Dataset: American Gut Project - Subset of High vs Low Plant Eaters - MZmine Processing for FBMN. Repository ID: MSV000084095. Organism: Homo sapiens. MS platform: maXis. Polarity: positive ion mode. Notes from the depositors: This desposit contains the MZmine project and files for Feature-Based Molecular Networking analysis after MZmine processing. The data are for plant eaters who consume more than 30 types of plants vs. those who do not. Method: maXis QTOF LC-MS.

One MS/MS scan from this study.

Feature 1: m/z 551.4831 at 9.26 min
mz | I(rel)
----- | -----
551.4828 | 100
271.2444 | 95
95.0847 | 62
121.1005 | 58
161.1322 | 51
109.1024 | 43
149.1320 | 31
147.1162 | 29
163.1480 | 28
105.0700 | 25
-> Small ions: 163.1480 C12H19+, 161.1322 C12H17+, 149.1320 C11H17+, 147.1162 C11H15+, 105.0700 C8H9+.
